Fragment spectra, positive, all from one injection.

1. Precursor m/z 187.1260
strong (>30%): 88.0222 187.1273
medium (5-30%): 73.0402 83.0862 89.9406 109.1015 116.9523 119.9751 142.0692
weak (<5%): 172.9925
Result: Best ion formula, uncertain: C9H19N2S+. Estimated probability 0.53. Retention 8.9 min. CE 30.
Peak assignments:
  83.0862 C6H11+
  88.0222 C3H6NS+ (C6H13N lost)
  109.1015 C8H13+ (CH6N2S lost)
  142.0692 C7H12NS+ (C2H7N lost)
  187.1273 precursor

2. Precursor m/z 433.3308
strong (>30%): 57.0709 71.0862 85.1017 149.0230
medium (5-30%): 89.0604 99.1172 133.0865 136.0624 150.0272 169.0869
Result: C27H45O4+; most likely C27H44O4 as [M+H]+. No structure assigned. Class: Benzene and substituted derivatives. Estimated probability 0.90. Retention 9.1 min. CE 30.
Peak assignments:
  57.0709 C4H9+
  71.0862 C5H11+
  85.1017 C6H13+
  99.1172 C7H15+
  149.0230 C8H5O3+
  169.0869 C9H13O3+
Ranked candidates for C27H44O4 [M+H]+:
  CC(C)CCCCCCCOC(=O)c1ccccc1C(=O)OCCCCCCC(C)C (0.14)
  2-O-decyl 1-O-nonyl benzene-1,2-dicarboxylate, CCCCCCCCCCOC(=O)c1ccccc1C(=O)OCCCCCCCCC (0.09)
  other (0.77)

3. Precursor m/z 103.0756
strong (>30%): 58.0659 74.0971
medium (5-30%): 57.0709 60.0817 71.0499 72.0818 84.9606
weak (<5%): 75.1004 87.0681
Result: Best ion formula, uncertain: C5H11O2+. Retention 8.9 min. CE 30.

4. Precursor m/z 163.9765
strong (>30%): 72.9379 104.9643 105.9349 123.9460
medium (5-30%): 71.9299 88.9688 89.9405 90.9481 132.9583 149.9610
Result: Likely inorganic or metal-containing ion. Estimated probability 0.80. Retention 8.9 min. CE 30.

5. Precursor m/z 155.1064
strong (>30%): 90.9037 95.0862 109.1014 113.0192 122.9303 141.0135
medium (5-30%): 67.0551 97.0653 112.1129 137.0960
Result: C9H15O2+; most likely C9H14O2 as [M+H]+. No structure assigned. Retention 9.0 min. CE 30.

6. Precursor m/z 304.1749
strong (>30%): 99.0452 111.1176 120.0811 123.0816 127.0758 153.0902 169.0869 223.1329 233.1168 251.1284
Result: Best ion formula, uncertain: C14H26NO6+. Estimated probability 0.78. Retention 8.9 min. CE 30.
Peak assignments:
  99.0452 C5H7O2+
  111.1176 C8H15+
  120.0811 C8H10N+
  123.0816 C8H11O+
  127.0758 C7H11O2+
  169.0869 C9H13O3+
  223.1329 C13H19O3+ (CH7NO3 lost)
  251.1284 C14H19O4+ (2 H2O + NH3 lost)

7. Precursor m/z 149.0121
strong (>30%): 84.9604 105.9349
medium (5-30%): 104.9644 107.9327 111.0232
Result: Likely inorganic or metal-containing ion. Estimated probability 0.65. Retention 8.9 min. CE 30.

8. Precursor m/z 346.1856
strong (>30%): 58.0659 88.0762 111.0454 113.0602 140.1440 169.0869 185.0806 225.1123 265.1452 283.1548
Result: Best ion formula, uncertain: C16H28NO7+. Estimated probability 0.81. Retention 9.0 min. CE 30.
Peak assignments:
  58.0659 C3H8N+
  88.0762 C4H10NO+
  111.0454 C6H7O2+
  113.0602 C6H9O2+
  140.1440 C9H18N+
  169.0869 C9H13O3+
  185.0806 C9H13O4+
  225.1123 C12H17O4+
  265.1452 C15H21O4+ (CH7NO3 lost)
  283.1548 C15H23O5+ (CH5NO2 lost)

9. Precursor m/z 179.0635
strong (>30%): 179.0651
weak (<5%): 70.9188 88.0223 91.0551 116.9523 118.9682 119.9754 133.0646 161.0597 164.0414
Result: Likely inorganic or metal-containing ion. A better scan would help confirm this. Estimated probability 0.78. Retention 8.9 min. CE 30.

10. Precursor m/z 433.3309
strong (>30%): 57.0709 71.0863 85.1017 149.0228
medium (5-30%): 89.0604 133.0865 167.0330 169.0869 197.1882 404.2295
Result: C27H45O4+; most likely C27H44O4 as [M+H]+. No structure assigned. Class: Benzene and substituted derivatives. Estimated probability 0.90. Retention 8.8 min. CE 30.
Peak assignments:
  57.0709 C4H9+
  71.0863 C5H11+
  85.1017 C6H13+
  169.0869 C9H13O3+
Ranked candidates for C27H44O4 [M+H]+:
  CC(C)CCCCCCCOC(=O)c1ccccc1C(=O)OCCCCCCC(C)C (0.14)
  2-O-decyl 1-O-nonyl benzene-1,2-dicarboxylate, CCCCCCCCCCOC(=O)c1ccccc1C(=O)OCCCCCCCCC (0.09)
  other (0.77)

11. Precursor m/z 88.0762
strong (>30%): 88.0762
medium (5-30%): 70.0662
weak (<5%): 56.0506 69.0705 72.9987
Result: Composition C4H10NO+; not identified further. Estimated probability 0.92. Retention 9.0 min. CE 30.
Peak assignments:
  56.0506 C3H6N+ (CH4O lost)
  70.0662 C4H8N+ (H2O lost)
  88.0762 precursor
Ranked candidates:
  Diethanolamine, OCCNCCO as [M+H-H2O]+ (0.28)
  1,2-dimethylaziridin-2-ol, CN1CC1(C)O as [M+H]+ (0.05)
  2-(1-Aziridinyl)ethanol, OCCN1CC1 as [M+H]+ (0.04)
  other (0.63)

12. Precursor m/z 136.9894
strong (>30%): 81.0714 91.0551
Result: Likely iron adduct ion: FeC2H9O3+. A better scan would help confirm this. Estimated probability 0.93. Retention 8.9 min. CE 30.

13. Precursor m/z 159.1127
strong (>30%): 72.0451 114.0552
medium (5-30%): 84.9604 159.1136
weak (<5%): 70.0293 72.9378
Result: [M+H]+ of C7H14N2O2; best candidate, uncertain: N,N-dimethylmorpholine-4-carboxamide, CN(C)C(=O)N1CCOCC1. Estimated probability 0.55. Retention 8.9 min. CE 30.
Peak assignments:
  72.0451 C3H6NO+ (C4H9NO lost)
  114.0552 C5H8NO2+ (C2H7N lost)
  159.1136 precursor
Ranked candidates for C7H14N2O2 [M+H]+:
  N,N-dimethylmorpholine-4-carboxamide, CN(C)C(=O)N1CCOCC1 (0.55)
  other (0.45)

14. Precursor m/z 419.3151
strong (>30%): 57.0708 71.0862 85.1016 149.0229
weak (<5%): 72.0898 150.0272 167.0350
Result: Low-mass fragments fit 85.1016 C6H13+, 71.0862 C5H11+. Retention 9.0 min. CE 30.

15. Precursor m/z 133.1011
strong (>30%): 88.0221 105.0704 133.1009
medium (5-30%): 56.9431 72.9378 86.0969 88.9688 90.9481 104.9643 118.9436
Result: Neutral losses: C2H4 to 105.0704. Low-mass fragments fit 105.0704 C8H9+. Retention 9.0 min. CE 30.

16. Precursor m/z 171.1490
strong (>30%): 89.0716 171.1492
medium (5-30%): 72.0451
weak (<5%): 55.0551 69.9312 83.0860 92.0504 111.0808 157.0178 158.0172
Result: [M+H]+ of C9H18N2O; best candidate, uncertain: 3-Cyclohexyl-1,1-dimethylurea, CN(C)C(=O)NC1CCCCC1. Estimated probability 0.66. Retention 9.0 min. CE 30.
Peak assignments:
  72.0451 C3H6NO+ (C6H13N lost)
  83.0860 C6H11+ (C3H8N2O lost)
  89.0716 C3H9N2O+ (C6H10 lost)
  171.1492 precursor
Ranked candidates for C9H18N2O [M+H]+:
  3-Cyclohexyl-1,1-dimethylurea, CN(C)C(=O)NC1CCCCC1 (0.66)
  other (0.34)

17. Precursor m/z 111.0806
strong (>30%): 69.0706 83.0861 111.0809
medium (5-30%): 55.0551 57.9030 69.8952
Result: Best ion formula, uncertain: C7H11O+. Estimated probability 0.89. Retention 8.9 min. CE 30.
Peak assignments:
  55.0551 C4H7+ (C3H4O lost)
  69.0706 C5H9+ (C2H2O lost)
  83.0861 C6H11+ (CO lost)
  111.0809 precursor
Ranked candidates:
  2,3-dimethylcyclobut-2-ene-1-carbaldehyde, CC1=C(C)C(C=O)C1 as [M+H]+ (0.13)
  1-(1,2-dimethylcycloprop-2-en-1-yl)ethanone, CC(=O)C1(C)C=C1C as [M+H]+ (0.05)
  2-methylcyclopent-2-ene-1-carbaldehyde, CC1=CCCC1C=O as [M+H]+ (0.04)
  5-propyloxolan-2-one, CCCC1CCC(=O)O1 as [M+H-H2O]+ (0.04)
  3-ethenylpent-3-enal, C=CC(=CC)CC=O as [M+H]+ (0.03)
  other (0.71)

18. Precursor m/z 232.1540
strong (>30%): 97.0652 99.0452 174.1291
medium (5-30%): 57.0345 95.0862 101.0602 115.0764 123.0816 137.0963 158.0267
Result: C11H22NO4+; most likely C11H18O4 as [M+NH4]+. No structure assigned. Estimated probability 0.85. Retention 8.9 min. CE 30.
Peak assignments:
  57.0345 C3H5O+
  95.0862 C7H11+
  97.0652 C6H9O+
  99.0452 C5H7O2+
  101.0602 C5H9O2+
  115.0764 C6H11O2+
  123.0816 C8H11O+
  137.0963 C9H13O+ (C2H9NO3 lost)

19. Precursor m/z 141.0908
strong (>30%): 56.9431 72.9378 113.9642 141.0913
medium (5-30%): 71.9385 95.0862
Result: Best ion formula, uncertain: C8H13O2+. Some main peaks are unassigned, so the spectrum may be mixed. Retention 8.9 min. CE 30.

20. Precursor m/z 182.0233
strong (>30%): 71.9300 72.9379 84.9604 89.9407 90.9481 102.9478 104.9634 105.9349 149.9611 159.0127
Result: Likely inorganic or metal-containing ion. Estimated probability 0.80. Retention 8.9 min. CE 30.

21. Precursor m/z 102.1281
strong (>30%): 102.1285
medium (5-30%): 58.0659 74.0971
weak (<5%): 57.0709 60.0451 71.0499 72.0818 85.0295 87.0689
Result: Likely Triethylamine, CCN(CC)CC (C6H15N, [M+H]+). Class: Organonitrogen compounds. Estimated probability 0.76. Retention 8.9 min. CE 30.
Peak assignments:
  57.0709 C4H9+ (C2H7N lost)
  58.0659 C3H8N+ (C3H8 lost)
  72.0818 C4H10N+ (C2H6 lost)
  74.0971 C4H12N+ (C2H4 lost)
  102.1285 precursor
Ranked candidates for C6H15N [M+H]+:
  Triethylamine, CCN(CC)CC (0.76)
  other (0.24)

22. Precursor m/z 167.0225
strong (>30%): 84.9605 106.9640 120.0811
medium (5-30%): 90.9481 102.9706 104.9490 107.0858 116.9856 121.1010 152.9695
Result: Likely inorganic or metal-containing ion. Estimated probability 0.80. Retention 8.9 min. CE 30.

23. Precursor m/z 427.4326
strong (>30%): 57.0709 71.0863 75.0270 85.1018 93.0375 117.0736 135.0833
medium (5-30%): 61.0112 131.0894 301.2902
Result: Low-mass fragments fit 85.1018 C6H13+, 71.0863 C5H11+. Retention 9.0 min. CE 30.

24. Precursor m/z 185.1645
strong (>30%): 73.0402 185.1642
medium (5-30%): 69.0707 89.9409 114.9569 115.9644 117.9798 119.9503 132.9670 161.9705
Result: Best ion formula, uncertain: C10H21N2O+. Retention 9.0 min. CE 30.

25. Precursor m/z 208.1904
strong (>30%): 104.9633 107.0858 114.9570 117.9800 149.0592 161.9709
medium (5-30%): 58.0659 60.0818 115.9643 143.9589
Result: Best ion formula, uncertain: C10H26NO3+. This ion alone may not settle the call. Some main peaks are unassigned, so the spectrum may be mixed. Retention 9.0 min. CE 30.

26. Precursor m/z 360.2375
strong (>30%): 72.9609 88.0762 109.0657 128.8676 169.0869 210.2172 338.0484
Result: Best ion formula, uncertain: C18H34NO6+. Estimated probability 0.86. Retention 8.9 min. CE 30.
Peak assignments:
  88.0762 C4H10NO+
  109.0657 C7H9O+
  169.0869 C9H13O3+

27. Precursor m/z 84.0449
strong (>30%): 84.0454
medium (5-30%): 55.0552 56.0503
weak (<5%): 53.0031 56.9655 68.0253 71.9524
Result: Neutral losses: CO to 56.0503. Low-mass fragments fit 56.0503 C3H6N+. Retention 8.9 min. CE 30.

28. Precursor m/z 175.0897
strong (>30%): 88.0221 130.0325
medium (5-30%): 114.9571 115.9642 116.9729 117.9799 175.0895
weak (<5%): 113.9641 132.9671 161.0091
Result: C7H15N2OS+; most likely C7H14N2OS as [M+H]+. No structure assigned. Estimated probability 0.89. Retention 9.0 min. CE 30.
Peak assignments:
  88.0221 C3H6NS+ (C4H9NO lost)
  130.0325 C5H8NOS+ (C2H7N lost)
  175.0895 precursor
Ranked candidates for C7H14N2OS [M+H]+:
  N,N-dimethylmorpholine-4-carbothioamide, CN(C)C(=S)N1CCOCC1 (0.37)
  other (0.63)

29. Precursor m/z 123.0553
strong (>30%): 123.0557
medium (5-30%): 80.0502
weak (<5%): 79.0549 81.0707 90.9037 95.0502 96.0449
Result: Likely Nicotinamide, NC(=O)c1cccnc1 or a close isomer (C6H6N2O, [M+H]+). Class: Pyridines and derivatives. Estimated probability 0.73. Retention 9.0 min. CE 30.
Peak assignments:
  80.0502 C5H6N+ (HNCO lost)
  96.0449 C5H6NO+ (HCN lost)
  123.0557 precursor
Ranked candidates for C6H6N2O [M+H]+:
  Nicotinamide, NC(=O)c1cccnc1 (0.44)
  Isonicotinamide, NC(=O)c1ccncc1 (0.05)
  other (0.51)

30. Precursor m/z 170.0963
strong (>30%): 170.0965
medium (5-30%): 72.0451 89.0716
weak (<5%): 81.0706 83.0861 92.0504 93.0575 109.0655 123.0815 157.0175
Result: Composition C12H12N+; not identified further. Retention 9.0 min. CE 30.

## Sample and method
Organism or sample type: Homo sapiens
Mass spectrometer: Agilent 6545 QTOF
Run details: material: breast cancer cells; strain: MDA-MB-231; genotype: KDM2B knockdown (shKDM2B); extract: 80% methanol; chromatography: Reversed phase; Agilent InfityLab Poroshell 120 SB-C18 (100 x 2.1mm, 2.7um)
Title: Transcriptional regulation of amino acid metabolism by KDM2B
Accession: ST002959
